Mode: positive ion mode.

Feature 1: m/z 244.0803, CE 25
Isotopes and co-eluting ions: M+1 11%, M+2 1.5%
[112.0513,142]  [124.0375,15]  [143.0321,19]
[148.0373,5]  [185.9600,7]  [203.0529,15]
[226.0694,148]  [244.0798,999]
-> The ion is C8H15NNaO6+. tR 0.9 min.
Fragment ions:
- 244.0798 C8H15NNaO6+ precursor
- 143.0321 C4H8NaO4+
- 124.0375 C4H7NNaO2+

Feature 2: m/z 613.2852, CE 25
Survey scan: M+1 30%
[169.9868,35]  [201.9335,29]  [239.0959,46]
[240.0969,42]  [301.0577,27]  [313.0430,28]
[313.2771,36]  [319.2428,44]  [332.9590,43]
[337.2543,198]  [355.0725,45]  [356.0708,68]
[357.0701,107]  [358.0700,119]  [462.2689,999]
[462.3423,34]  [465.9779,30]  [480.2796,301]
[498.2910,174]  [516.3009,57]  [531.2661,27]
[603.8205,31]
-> Likely formula C26H45NO10S2 ([M+NH4]+, ion C26H49N2O10S2+). tR 0.9 min.
Possible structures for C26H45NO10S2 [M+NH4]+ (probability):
- 3-Sulfocholyltaurine, CC(CCC(=O)NCCS(=O)(=O)O)C1CCC2C3C(O)CC4CC(OS(=O)(=O)O)CCC4(C)C3CC(O)C12C (0.20)
- CC(CCC(=O)NCCS(=O)(=O)O)C1CCC2C3C(OS(=O)(=O)O)CC4CC(O)CCC4(C)C3CC(O)C12C (0.04)
- CC(CCC(=O)NCCS(=O)(=O)O)C1CCC2C3C(O)CC4CC(O)CCC4(C)C3CC(OS(=O)(=O)O)C12C (in silico) (0.03)
- other (0.73)
Fragment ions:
- 357.0701 C12H21O8S2+
- 355.0725 C12H19O10S+
- 319.2428 C16H35N2O2S+

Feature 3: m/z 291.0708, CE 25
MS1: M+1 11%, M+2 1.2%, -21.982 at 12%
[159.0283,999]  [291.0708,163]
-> [M+Na]+ of C10H12N4O5, probably Inosine, O=c1nc[nH]c2c1ncn2C1OC(CO)C(O)C1O. Class: Purine nucleosides. Another ion of the same compound would help confirm this. tR 0.9 min.

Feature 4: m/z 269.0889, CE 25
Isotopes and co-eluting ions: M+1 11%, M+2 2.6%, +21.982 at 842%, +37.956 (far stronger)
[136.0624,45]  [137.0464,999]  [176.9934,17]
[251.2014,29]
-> [M+H]+ of C10H12N4O5, probably Inosine, O=c1nc[nH]c2c1ncn2C1OC(CO)C(O)C1O. This scan alone may not settle the call. tR 0.9 min.
Possible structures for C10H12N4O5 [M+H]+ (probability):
- Inosine, O=c1nc[nH]c2c1ncn2C1OC(CO)C(O)C1O (0.85)
- other (0.15)
Fragment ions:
- 137.0464 C5H5N4O+ (piece *n1cnc2c(=O)nc[nH]c21)
- 136.0624 C4H10NO4+

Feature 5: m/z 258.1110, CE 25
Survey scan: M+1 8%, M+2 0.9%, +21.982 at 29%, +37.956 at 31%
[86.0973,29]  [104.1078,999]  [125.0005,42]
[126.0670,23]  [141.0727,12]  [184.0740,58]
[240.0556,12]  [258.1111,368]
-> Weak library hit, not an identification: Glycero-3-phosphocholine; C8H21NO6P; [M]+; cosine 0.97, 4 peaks. Tentative formulas, best first: C8H21NO6P+ (score 0.80, explains 69%). Under C8H21NO6P+: assigned ions: 184.0740 C5H15NO4P+, 125.0005 C2H6O4P+, 104.1078 C5H14NO+. tR 0.9 min.

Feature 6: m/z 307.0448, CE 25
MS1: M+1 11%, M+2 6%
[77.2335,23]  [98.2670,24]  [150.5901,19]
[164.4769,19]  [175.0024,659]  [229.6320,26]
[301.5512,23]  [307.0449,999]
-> [M+K]+ of C10H12N4O5, probably Inosine, O=c1nc[nH]c2c1ncn2C1OC(CO)C(O)C1O. Class: Purine nucleosides. Another ion of the same compound would help confirm this. tR 0.9 min.

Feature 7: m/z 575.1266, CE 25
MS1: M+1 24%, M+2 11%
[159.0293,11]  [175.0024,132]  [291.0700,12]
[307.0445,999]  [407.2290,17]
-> Tentative composition C20H24KN8O10+. Another ion of the same compound would help confirm this. tR 0.9 min.

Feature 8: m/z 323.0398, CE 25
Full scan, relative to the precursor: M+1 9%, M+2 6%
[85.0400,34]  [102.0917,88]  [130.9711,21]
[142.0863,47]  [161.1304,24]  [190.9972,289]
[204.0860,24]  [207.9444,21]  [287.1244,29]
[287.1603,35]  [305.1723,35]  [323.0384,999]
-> Tentative formulas, best first: C8H12N4O8P+ (score 0.34, explains 52%). Precursor loses C5H8O4 to 190.9972. Small ions: 85.0400 C3H5N2O+. tR 0.9 min.

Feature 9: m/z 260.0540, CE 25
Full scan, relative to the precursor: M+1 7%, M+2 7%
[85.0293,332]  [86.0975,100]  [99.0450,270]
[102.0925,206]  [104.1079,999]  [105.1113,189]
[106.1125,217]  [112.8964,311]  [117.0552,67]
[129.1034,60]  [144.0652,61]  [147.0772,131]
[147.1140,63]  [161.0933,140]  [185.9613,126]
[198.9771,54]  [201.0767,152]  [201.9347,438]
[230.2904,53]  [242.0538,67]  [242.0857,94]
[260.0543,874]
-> Tentative composition C11H11NNaO5+. Another ion of the same compound would help confirm this. tR 1.0 min.

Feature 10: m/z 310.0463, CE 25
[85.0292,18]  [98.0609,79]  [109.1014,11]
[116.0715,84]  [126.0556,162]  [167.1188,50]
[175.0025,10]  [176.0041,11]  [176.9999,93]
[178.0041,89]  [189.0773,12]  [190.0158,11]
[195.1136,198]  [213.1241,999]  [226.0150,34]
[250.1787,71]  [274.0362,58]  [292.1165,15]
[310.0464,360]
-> Small ions: 116.0715 C5H10NO2+, 98.0609 C5H8NO+. tR 1.0 min.

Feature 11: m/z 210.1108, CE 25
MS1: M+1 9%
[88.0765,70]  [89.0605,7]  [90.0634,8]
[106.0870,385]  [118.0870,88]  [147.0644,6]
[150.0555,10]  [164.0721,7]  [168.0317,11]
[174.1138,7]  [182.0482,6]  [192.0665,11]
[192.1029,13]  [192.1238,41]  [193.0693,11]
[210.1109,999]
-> Tentative formulas, best first: C9H17NNaO3+ (score 0.20, explains 56%). Small ions: 118.0870 C5H12NO2+, 106.0870 C4H12NO2+, 88.0765 C4H10NO+. tR 1.0 min.

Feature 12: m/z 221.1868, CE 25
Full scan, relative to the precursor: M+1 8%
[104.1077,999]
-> Tentative composition C10H25N2O3+. This scan alone may not settle the call. tR 1.0 min.
Fragment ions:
- 104.1077 C5H14NO+

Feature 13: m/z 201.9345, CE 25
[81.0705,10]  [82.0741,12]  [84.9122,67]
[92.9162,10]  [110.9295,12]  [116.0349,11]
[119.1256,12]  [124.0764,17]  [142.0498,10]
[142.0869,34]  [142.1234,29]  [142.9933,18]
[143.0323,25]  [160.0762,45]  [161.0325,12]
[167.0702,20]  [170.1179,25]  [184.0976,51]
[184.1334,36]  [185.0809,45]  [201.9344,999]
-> No annotation. tR 1.0 min.

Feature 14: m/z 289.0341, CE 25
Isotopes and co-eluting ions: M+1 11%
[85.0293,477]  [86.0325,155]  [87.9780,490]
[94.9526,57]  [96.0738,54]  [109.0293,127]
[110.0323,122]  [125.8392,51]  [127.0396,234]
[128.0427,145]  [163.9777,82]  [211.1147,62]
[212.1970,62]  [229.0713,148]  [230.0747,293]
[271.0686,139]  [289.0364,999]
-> Tentative composition C10H10KN4O4+. Another ion of the same compound would help confirm this. tR 1.0 min.

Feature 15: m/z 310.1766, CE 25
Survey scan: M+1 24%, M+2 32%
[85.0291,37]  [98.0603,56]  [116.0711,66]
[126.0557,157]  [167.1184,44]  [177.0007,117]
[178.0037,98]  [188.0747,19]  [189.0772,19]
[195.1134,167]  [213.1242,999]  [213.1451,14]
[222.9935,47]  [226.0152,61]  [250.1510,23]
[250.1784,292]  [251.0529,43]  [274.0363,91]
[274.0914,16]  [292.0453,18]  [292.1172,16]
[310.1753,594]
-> Small ions: 126.0557 C6H8NO2+, 116.0711 C5H10NO2+. tR 1.0 min.

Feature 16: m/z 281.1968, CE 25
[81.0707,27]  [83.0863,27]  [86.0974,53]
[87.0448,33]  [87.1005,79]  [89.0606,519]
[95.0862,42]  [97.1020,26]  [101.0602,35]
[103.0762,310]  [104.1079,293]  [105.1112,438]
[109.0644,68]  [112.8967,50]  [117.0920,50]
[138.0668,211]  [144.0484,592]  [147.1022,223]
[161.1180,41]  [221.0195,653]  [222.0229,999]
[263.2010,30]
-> Tentative composition C13H29O6+. This scan alone may not settle the call. Some main peaks are unassigned, so the spectrum may be mixed. The spectrum may be mixed. tR 1.0 min.

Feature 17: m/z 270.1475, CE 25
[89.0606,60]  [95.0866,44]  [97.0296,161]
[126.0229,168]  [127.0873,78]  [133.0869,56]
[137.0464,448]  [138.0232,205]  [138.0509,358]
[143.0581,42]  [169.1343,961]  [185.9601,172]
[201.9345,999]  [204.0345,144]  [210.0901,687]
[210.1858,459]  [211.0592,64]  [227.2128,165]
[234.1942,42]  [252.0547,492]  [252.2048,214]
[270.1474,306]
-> Small ions: 133.0869 C6H13O3+, 127.0873 C6H11N2O+, 97.0296 C5H5O2+, 89.0606 C4H9O2+. The spectrum may be mixed. tR 1.0 min.

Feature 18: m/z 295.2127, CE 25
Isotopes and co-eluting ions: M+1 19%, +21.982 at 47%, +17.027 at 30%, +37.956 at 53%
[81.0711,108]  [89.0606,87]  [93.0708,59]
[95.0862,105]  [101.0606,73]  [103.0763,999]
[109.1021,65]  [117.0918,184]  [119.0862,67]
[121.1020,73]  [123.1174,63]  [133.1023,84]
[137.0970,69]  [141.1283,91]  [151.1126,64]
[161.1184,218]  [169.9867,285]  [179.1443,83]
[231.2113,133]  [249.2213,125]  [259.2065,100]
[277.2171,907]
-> Tentative composition C14H31O6+. tR 1.0 min.
Fragment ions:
- 179.1443 C12H19O+
- 161.1184 C8H17O3+
- 151.1126 C10H15O+
- 141.1283 C9H17O+
- 137.0970 C9H13O+
- 133.1023 C10H13+
- 123.1174 C9H15+
- 121.1020 C9H13+
- 119.0862 C9H11+
- 117.0918 C6H13O2+
- 109.1021 C8H13+
- 103.0763 C5H11O2+
- 101.0606 C5H9O2+
- 95.0862 C7H11+
- 93.0708 C7H9+
- 89.0606 C4H9O2+
- 81.0711 C6H9+

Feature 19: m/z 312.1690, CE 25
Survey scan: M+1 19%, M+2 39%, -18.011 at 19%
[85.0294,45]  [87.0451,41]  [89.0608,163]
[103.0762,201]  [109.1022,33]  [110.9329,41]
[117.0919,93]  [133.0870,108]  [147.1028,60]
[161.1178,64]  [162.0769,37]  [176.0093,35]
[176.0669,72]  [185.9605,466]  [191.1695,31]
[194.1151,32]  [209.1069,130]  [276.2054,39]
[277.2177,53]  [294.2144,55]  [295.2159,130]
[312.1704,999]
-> Small ions: 147.1028 C7H15O3+, 133.0870 C6H13O3+, 117.0919 C6H13O2+, 109.1022 C8H13+, 103.0762 C5H11O2+, 89.0608 C4H9O2+, 87.0451 C4H7O2+, 85.0294 C4H5O2+. Commonly read as 133.0870 (polyethylene glycol unit), 89.0608 (polyethylene glycol unit), though other structures fit. tR 1.0 min.

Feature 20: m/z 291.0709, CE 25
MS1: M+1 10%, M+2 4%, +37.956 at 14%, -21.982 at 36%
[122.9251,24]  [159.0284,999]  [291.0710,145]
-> [M+Na]+ of C10H12N4O5, probably Inosine, O=c1nc[nH]c2c1ncn2C1OC(CO)C(O)C1O. Class: Purine nucleosides. Another ion of the same compound would help confirm this. tR 1.0 min.
Fragment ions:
- 291.0710 C10H12N4NaO5+ precursor
- 159.0284 C5H4N4NaO+

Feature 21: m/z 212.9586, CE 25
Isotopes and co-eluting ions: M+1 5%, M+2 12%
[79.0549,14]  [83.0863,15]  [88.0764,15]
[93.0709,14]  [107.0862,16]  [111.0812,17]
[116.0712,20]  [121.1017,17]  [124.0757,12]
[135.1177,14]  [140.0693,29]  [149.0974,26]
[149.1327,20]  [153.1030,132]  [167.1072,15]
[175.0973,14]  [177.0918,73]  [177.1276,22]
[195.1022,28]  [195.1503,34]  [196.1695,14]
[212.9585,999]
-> Unassigned. tR 1.0 min.

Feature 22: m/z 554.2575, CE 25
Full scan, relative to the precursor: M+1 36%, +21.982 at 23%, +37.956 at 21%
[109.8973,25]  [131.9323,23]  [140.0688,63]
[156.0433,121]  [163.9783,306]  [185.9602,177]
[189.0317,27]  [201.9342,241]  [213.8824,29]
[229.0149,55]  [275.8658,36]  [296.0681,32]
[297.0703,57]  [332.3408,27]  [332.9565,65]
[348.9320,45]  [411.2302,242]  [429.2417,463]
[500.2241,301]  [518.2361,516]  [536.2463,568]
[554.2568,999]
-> Tentative composition C26H45KNO7S+. Class: Steroids and steroid derivatives. Another ion of the same compound would help confirm this. tR 1.0 min.
Fragment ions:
- 554.2568 C26H45KNO7S+ precursor
- 518.2361 C26H41KNO5S+ (2 H2O lost)
- 297.0703 C19H14KO+
- 163.9783 C2H7KNO3S+
- 156.0433 C5H11KNO2+

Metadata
Source: Mus musculus
Acquired on: Thermo Q Exactive Plus Orbitrap
Material: liver
Treatment: high-fat diet
Time: 16 weeks
Genotype: LBP overexpression knock-in (LBP KI/KI)
Method: positive mode, reversed phase C18
This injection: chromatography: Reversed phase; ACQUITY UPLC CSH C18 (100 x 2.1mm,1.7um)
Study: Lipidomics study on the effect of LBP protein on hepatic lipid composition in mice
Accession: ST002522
